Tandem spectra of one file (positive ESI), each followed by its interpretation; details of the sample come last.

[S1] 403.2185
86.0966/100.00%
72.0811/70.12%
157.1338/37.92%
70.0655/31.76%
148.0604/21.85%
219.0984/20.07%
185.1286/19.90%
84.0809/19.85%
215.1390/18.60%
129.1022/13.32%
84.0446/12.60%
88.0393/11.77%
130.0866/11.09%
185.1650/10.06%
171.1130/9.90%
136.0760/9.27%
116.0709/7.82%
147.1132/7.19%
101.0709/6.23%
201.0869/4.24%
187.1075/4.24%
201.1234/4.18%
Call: C17H31N4O7+; most likely C17H30N4O7 as [M+H]+. No structure assigned. RT 37 s.
Chance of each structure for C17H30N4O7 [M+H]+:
CC(C)CC(NC(=O)C(C)N)C(=O)NC(C)C(=O)NC(CCC(=O)O)C(=O)O (0.05)
CC(C)CC(N)C(=O)NC(C)C(=O)NC(C)C(=O)NC(CCC(=O)O)C(=O)O (in silico) (0.05)
none of these (0.90)
Peaks:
70.0655 C4H8N+
72.0811 C4H10N+
84.0446 C4H6NO+
84.0809 C5H10N+
86.0966 C5H12N+
88.0393 C3H6NO2+
101.0709 C4H9N2O+
116.0709 C5H10NO2+
129.1022 C6H13N2O+
130.0866 C6H12NO2+
136.0760 C8H10NO+
147.1132 C6H15N2O2+
148.0604 C5H10NO4+
157.1338 C8H17N2O+
171.1130 C8H15N2O2+
185.1286 C9H17N2O2+
185.1650 C10H21N2O+
187.1075 C8H15N2O3+
201.0869 C8H13N2O4+
201.1234 C9H17N2O3+
215.1390 C10H19N2O3+ (C7H12N2O4 lost)
219.0984 C8H15N2O5+ (C9H16N2O2 lost)

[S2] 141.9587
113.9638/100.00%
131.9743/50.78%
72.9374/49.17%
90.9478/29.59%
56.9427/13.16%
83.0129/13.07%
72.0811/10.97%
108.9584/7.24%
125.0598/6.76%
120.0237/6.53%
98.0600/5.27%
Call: Likely inorganic or metal-containing ion. RT 27 s.

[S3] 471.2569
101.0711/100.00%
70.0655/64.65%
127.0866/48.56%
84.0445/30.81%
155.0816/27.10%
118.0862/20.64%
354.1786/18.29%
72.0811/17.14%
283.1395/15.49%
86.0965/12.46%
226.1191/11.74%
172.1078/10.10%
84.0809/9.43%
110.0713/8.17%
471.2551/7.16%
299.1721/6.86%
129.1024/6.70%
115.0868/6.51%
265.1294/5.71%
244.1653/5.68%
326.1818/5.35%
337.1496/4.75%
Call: C20H35N6O7+; most likely C20H34N6O7 as [M+H]+. No structure assigned. Likely class: Polypeptides. RT 35 s.
Chance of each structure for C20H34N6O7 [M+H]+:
CC(NC(=O)C(CCC(N)=O)NC(=O)C1CCCN1C(=O)CN)C(=O)NC(C(=O)O)C(C)C (in silico) (0.12)
none of these (0.88)
Peaks:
70.0655 C4H8N+
72.0811 C4H10N+
84.0445 C4H6NO+
84.0809 C5H10N+
86.0965 C5H12N+
101.0711 C4H9N2O+
110.0713 C5H8N3+
115.0868 C5H11N2O+
118.0862 C5H12NO2+
127.0866 C6H11N2O+
129.1024 C6H13N2O+
155.0816 C7H11N2O2+
172.1078 C7H14N3O2+
226.1191 C10H16N3O3+
244.1653 C11H22N3O3+
283.1395 C12H19N4O4+ (C8H16N2O3 lost)
299.1721 C13H23N4O4+ (C7H12N2O3 lost)
326.1818 C14H24N5O4+ (C6H11NO3 lost)
337.1496 C15H21N4O5+ (C5H14N2O2 lost)
354.1786 C15H24N5O5+ (C5H11NO2 lost)
471.2551 precursor

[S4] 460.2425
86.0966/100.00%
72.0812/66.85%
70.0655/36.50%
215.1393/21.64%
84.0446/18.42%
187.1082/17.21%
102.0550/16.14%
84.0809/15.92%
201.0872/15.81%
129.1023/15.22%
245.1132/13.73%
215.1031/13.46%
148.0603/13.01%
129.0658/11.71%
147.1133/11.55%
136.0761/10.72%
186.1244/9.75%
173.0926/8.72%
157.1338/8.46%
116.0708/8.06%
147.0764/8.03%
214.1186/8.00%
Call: C19H34N5O8+; most likely C19H33N5O8 as [M+H]+. No structure assigned. RT 37 s.
Peaks:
70.0655 C4H8N+
72.0812 C4H10N+
84.0446 C4H6NO+
84.0809 C5H10N+
86.0966 C5H12N+
102.0550 C4H8NO2+
116.0708 C5H10NO2+
129.0658 C5H9N2O2+
129.1023 C6H13N2O+
136.0761 C8H10NO+
147.0764 C5H11N2O3+
147.1133 C6H15N2O2+
148.0603 C5H10NO4+
157.1338 C8H17N2O+
173.0926 C7H13N2O3+
186.1244 C8H16N3O2+
187.1082 C8H15N2O3+
201.0872 C8H13N2O4+
214.1186 C9H16N3O3+
215.1031 C9H15N2O4+
215.1393 C10H19N2O3+
245.1132 C10H17N2O5+

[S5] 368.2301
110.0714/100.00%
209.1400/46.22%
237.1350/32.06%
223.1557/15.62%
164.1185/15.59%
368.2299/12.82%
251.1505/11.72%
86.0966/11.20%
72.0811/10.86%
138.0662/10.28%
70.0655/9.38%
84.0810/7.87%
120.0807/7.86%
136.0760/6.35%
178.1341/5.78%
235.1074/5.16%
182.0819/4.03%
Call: C17H30N5O4+; most likely C17H29N5O4 as [M+H]+. No structure assigned. RT 34 s.
Chance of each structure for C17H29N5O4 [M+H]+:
CCC(C)C(NC(=O)C(NC(=O)C(N)Cc1cnc[nH]1)C(C)C)C(=O)O (0.17)
CC(C)CC(NC(=O)C(NC(=O)C(N)Cc1cnc[nH]1)C(C)C)C(=O)O (0.06)
none of these (0.77)
Peaks:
70.0655 C4H8N+
72.0811 C4H10N+
84.0810 C5H10N+
86.0966 C5H12N+
110.0714 C5H8N3+
120.0807 C8H10N+
136.0760 C8H10NO+
138.0662 C6H8N3O+
164.1185 C9H14N3+
178.1341 C10H16N3+ (C7H14N2O4 lost)
182.0819 C9H12NO3+ (C8H18N4O lost)
209.1400 C10H17N4O+ (C7H13NO3 lost)
223.1557 C11H19N4O+ (C6H11NO3 lost)
235.1074 C12H15N2O3+ (C5H15N3O lost)
237.1350 C11H17N4O2+ (C6H13NO2 lost)
251.1505 C12H19N4O2+ (C5H11NO2 lost)
368.2299 precursor

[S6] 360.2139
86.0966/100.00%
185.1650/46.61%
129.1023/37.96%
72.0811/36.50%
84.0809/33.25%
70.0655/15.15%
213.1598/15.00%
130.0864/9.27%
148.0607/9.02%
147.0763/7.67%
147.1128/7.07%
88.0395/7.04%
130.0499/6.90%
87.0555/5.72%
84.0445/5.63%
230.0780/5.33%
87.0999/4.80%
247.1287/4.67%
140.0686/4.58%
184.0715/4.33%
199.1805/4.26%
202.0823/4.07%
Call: [M+H]+ of C16H29N3O6; a weak lead is Leu-Val-Glu, CC(C)CC(N)C(=O)NC(C(=O)NC(CCC(=O)O)C(=O)O)C(C)C or something close to it. Likely class: Polypeptides. RT 35 s.
Chance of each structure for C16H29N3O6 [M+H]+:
Val-Ile-Glu, CCC(C)C(NC(=O)C(N)C(C)C)C(=O)NC(CCC(=O)O)C(=O)O (0.06)
Leu-Val-Glu, CC(C)CC(N)C(=O)NC(C(=O)NC(CCC(=O)O)C(=O)O)C(C)C (0.04)
Ile-Val-Glu, CCC(C)C(N)C(=O)NC(C(=O)NC(CCC(=O)O)C(=O)O)C(C)C (0.04)
none of these (0.86)
Peaks:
70.0655 C4H8N+
72.0811 C4H10N+
84.0445 C4H6NO+
84.0809 C5H10N+
86.0966 C5H12N+
87.0555 C3H7N2O+
88.0395 C3H6NO2+
129.1023 C6H13N2O+
130.0499 C5H8NO3+
130.0864 C6H12NO2+
147.0763 C5H11N2O3+
147.1128 C6H15N2O2+
148.0607 C5H10NO4+
184.0715 C7H10N3O3+ (C9H20O3 lost)
185.1650 C10H21N2O+ (C6H9NO5 lost)
199.1805 C11H23N2O+ (C5H7NO5 lost)
202.0823 C7H12N3O4+ (C9H18O2 lost)
213.1598 C11H21N2O2+ (C5H9NO4 lost)
230.0780 C8H12N3O5+ (C8H18O lost)
247.1287 C10H19N2O5+ (C6H11NO lost)

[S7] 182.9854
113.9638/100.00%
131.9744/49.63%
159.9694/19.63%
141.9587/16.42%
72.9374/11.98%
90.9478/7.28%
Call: Likely inorganic or metal-containing ion. RT 36 s.

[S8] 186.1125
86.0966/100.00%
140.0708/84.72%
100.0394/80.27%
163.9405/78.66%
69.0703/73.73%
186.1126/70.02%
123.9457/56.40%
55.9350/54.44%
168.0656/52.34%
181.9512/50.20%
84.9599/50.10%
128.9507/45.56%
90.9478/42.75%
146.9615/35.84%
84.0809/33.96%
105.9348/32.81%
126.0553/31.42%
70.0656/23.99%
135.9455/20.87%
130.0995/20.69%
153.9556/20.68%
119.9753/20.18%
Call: Tentative composition C9H16NO3+. RT 35 s.

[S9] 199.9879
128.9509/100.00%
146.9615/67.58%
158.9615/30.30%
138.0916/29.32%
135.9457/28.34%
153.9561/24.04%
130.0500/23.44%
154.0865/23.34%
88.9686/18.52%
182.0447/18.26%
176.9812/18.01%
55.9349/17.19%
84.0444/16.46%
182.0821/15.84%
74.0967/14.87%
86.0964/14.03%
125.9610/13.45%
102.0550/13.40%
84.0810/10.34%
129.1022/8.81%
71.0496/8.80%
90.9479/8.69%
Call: Likely inorganic or metal-containing ion. RT 39 s.

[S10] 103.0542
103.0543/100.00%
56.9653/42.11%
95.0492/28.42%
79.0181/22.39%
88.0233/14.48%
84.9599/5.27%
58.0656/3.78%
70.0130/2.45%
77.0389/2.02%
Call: Tentative composition C8H7+. Possibly formed in the source. Much of the strong signal is not assigned to this ion. RT 29 s.

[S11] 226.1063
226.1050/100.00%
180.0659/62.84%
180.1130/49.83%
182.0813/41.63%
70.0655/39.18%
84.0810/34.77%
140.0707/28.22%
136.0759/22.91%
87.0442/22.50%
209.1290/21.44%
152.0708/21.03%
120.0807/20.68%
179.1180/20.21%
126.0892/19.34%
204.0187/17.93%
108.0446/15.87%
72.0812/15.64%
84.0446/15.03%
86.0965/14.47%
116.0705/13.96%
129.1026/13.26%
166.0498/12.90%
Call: Fragments with one fitting formula: 152.0708 C8H10NO2+, 140.0707 C7H10NO2+, 136.0759 C8H10NO+, 120.0807 C8H10N+, 116.0705 C5H10NO2+, 108.0446 C6H6NO+, 87.0442 C4H7O2+, 86.0965 C5H12N+, 84.0810 C5H10N+, 84.0446 C4H6NO+, 72.0812 C4H10N+, 70.0655 C4H8N+. Commonly read as 136.0759 (tyrosine immonium), 120.0807 (phenylalanine immonium), 86.0965 (leucine or isoleucine immonium), though other structures fit. Formula: undetermined. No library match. RT 38 s.

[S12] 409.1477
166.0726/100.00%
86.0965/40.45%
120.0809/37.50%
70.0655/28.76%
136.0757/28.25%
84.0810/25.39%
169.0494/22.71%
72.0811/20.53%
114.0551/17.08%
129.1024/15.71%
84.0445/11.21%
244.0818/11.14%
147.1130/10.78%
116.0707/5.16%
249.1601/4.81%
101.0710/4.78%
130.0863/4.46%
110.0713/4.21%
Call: Tentative composition C16H26KN4O6+. Another ion of the same compound would help confirm this. RT 39 s.
Peaks:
70.0655 C4H8N+
72.0811 C4H10N+
84.0445 C4H6NO+
84.0810 C5H10N+
86.0965 C5H12N+
101.0710 C4H9N2O+
110.0713 C5H8N3+
114.0551 C5H8NO2+
116.0707 C5H10NO2+
120.0809 C8H10N+
129.1024 C6H13N2O+
130.0863 C6H12NO2+
136.0757 C8H10NO+
147.1130 C6H15N2O2+
244.0818 C10H14NO6+ (C6H12KN3 lost)
249.1601 C14H21N2O2+ (C2H5KN2O4 lost)

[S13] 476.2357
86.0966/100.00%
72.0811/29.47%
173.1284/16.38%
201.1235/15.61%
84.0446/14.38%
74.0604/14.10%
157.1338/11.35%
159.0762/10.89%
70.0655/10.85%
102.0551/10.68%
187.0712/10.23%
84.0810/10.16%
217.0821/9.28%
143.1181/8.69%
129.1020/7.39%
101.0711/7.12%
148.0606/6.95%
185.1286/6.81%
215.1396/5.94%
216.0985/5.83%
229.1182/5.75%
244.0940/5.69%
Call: Tentative composition C19H34N5O9+. This scan alone may not settle the call. RT 34 s.
Peaks:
70.0655 C4H8N+
72.0811 C4H10N+
74.0604 C3H8NO+
84.0446 C4H6NO+
84.0810 C5H10N+
86.0966 C5H12N+
101.0711 C4H9N2O+
102.0551 C4H8NO2+
129.1020 C6H13N2O+
143.1181 C7H15N2O+
148.0606 C5H10NO4+
157.1338 C8H17N2O+
159.0762 C6H11N2O3+
173.1284 C8H17N2O2+
185.1286 C9H17N2O2+
187.0712 C7H11N2O4+
201.1235 C9H17N2O3+
215.1396 C10H19N2O3+
216.0985 C8H14N3O4+
217.0821 C8H13N2O5+
229.1182 C10H17N2O4+

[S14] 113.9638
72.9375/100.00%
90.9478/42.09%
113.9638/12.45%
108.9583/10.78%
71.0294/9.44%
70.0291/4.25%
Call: Likely iron adduct ion: FeC2H4NO+. RT 36 s.

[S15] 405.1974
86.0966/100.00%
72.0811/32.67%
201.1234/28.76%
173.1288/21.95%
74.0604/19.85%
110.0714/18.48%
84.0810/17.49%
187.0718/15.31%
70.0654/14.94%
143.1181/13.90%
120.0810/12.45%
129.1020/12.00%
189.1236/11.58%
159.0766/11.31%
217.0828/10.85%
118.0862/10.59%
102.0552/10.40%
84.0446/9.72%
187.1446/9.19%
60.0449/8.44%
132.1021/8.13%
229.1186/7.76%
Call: C16H29N4O8+; most likely C16H28N4O8 as [M+H]+. No structure assigned. RT 30 s.
Peaks:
60.0449 C2H6NO+
70.0654 C4H8N+
72.0811 C4H10N+
74.0604 C3H8NO+
84.0446 C4H6NO+
84.0810 C5H10N+
86.0966 C5H12N+
102.0552 C4H8NO2+
110.0714 C5H8N3+
118.0862 C5H12NO2+
120.0810 C8H10N+
129.1020 C6H13N2O+
132.1021 C6H14NO2+
143.1181 C7H15N2O+
159.0766 C6H11N2O3+
173.1288 C8H17N2O2+
187.0718 C7H11N2O4+
187.1446 C9H19N2O2+
189.1236 C8H17N2O3+
201.1234 C9H17N2O3+
217.0828 C8H13N2O5+ (C8H16N2O3 lost)
229.1186 C10H17N2O4+ (C6H12N2O4 lost)

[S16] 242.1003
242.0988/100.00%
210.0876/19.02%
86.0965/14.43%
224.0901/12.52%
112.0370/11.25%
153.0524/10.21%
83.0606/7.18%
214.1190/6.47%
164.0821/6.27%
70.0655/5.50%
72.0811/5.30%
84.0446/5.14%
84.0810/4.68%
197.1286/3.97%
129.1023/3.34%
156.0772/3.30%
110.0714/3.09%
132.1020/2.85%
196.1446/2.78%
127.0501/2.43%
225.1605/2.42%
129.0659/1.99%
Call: C9H17NNaO5+; most likely C9H17NO5 as [M+Na]+. No structure assigned. RT 32 s.
Chance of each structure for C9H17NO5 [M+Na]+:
pantothenic acid, CC(C)(CO)C(O)C(=O)NCCC(=O)O (0.27)
none of these (0.73)
Peaks:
70.0655 C4H8N+ (C5H9NaO5 lost)
72.0811 C4H10N+ (C5H7NaO5 lost)
84.0446 C4H6NO+ (C5H11NaO4 lost)
84.0810 C5H10N+ (C4H7NaO5 lost)
86.0965 C5H12N+ (C4H5NaO5 lost)
112.0370 C3H7NNaO2+ (C6H10O3 lost)
132.1020 C6H14NO2+ (C3H3NaO3 lost)
153.0524 C6H10NaO3+ (C3H7NO2 lost)
224.0901 C9H15NNaO4+ (H2O lost)
242.0988 precursor

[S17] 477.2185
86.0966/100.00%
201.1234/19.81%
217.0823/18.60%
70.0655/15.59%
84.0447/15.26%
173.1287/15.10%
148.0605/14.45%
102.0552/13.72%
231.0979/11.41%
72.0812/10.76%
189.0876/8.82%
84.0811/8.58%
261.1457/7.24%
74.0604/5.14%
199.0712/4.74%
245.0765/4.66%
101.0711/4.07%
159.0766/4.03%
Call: Fragments with one fitting formula: 173.1287 C8H17N2O2+, 102.0552 C4H8NO2+, 86.0966 C5H12N+, 84.0811 C5H10N+, 84.0447 C4H6NO+, 74.0604 C3H8NO+, 72.0812 C4H10N+, 70.0655 C4H8N+. Commonly read as 86.0966 (leucine or isoleucine immonium), 84.0447 (glutamate or glutamine fragment), 70.0655 (proline immonium), though other structures fit. Formula candidates: C19H33N4O10+, score 0.23. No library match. RT 38 s.

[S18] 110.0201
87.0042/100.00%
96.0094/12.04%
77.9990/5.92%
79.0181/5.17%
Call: Likely magnesium adduct ion: MgC2H4N3O+. RT 36 s.

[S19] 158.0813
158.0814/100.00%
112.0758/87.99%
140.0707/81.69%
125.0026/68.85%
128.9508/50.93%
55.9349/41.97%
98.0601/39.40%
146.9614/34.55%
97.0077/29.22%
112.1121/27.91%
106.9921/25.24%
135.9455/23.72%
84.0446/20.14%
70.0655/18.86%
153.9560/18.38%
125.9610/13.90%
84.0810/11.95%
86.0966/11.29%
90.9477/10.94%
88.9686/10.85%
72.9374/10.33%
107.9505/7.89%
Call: C7H12NO3+; most likely C7H11NO3 as [M+H]+. No structure assigned. RT 31 s.

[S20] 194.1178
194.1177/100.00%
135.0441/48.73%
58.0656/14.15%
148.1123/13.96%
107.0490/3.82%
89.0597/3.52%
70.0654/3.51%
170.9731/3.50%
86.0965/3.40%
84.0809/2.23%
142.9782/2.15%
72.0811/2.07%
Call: Tentatively (4-carboxyphenyl)methyl-trimethylazanium, C[N+](C)(C)Cc1ccc(C(=O)O)cc1 (C11H16NO2, [M]+). RT 37 s.
Chance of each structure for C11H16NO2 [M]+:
(4-carboxyphenyl)methyl-trimethylazanium, C[N+](C)(C)Cc1ccc(C(=O)O)cc1 (0.53)
(3-carboxyphenyl)methyl-trimethylazanium, C[N+](C)(C)Cc1cccc(C(=O)O)c1 (0.06)
none of these (0.41)
Peaks:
58.0656 C3H8N+ (C8H8O2 lost)
70.0654 C4H8N+ (C7H8O2 lost)
72.0811 C4H10N+ (C7H6O2 lost)
84.0809 C5H10N+ (C6H6O2 lost)
86.0965 C5H12N+ (C6H4O2 lost)
107.0490 C7H7O+ (C4H9NO lost)
135.0441 C8H7O2+ (C3H9N lost)
148.1123 C10H14N+ (CH2O2 lost)
194.1177 precursor

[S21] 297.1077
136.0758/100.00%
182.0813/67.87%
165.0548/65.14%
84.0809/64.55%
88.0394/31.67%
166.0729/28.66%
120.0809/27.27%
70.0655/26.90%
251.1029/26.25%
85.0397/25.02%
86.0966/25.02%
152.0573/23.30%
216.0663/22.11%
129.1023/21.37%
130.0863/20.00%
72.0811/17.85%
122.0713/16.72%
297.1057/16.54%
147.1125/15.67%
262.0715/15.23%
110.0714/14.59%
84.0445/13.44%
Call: Likely Aspartyltyrosine, NC(CC(=O)O)C(=O)NC(Cc1ccc(O)cc1)C(=O)O or a close isomer (C13H16N2O6, [M+H]+). RT 27 s.
Chance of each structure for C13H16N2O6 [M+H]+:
Aspartyltyrosine, NC(CC(=O)O)C(=O)NC(Cc1ccc(O)cc1)C(=O)O (0.77)
NC(CC(=O)NC(Cc1ccc(O)cc1)C(=O)O)C(=O)O (0.03)
none of these (0.20)
Peaks:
70.0655 C4H8N+
72.0811 C4H10N+
84.0445 C4H6NO+
84.0809 C5H10N+
85.0397 C3H5N2O+
86.0966 C5H12N+
88.0394 C3H6NO2+
120.0809 C8H10N+ (C5H7NO6 lost)
129.1023 C6H13N2O+ (C7H4O5 lost)
130.0863 C6H12NO2+ (C7H5NO4 lost)
136.0758 C8H10NO+ (C5H7NO5 lost)
152.0573 C7H8N2O2+•
165.0548 C9H9O3+ (C4H8N2O3 lost)
166.0729 C8H10N2O2+•
182.0813 C9H12NO3+ (C4H5NO3 lost)
216.0663 C12H10NO3+ (CH7NO3 lost)
251.1029 C12H15N2O4+ (CH2O2 lost)
262.0715 C13H12NO5+ (H2O + NH3 lost)
297.1057 precursor

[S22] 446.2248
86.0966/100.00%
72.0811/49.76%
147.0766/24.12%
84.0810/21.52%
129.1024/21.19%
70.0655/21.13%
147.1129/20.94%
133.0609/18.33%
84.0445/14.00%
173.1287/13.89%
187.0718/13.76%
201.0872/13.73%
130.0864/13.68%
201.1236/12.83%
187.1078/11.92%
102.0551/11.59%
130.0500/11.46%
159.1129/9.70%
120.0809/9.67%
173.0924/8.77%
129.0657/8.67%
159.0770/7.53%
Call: C18H32N5O8+; most likely C18H31N5O8 as [M+H]+. No structure assigned. RT 29 s.
Peaks:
70.0655 C4H8N+
72.0811 C4H10N+
84.0445 C4H6NO+
84.0810 C5H10N+
86.0966 C5H12N+
102.0551 C4H8NO2+
120.0809 C8H10N+
129.0657 C5H9N2O2+
129.1024 C6H13N2O+
130.0500 C5H8NO3+
130.0864 C6H12NO2+
133.0609 C4H9N2O3+
147.0766 C5H11N2O3+
147.1129 C6H15N2O2+
159.0770 C6H11N2O3+
159.1129 C7H15N2O2+
173.0924 C7H13N2O3+
173.1287 C8H17N2O2+
187.0718 C7H11N2O4+
187.1078 C8H15N2O3+
201.0872 C8H13N2O4+
201.1236 C9H17N2O3+
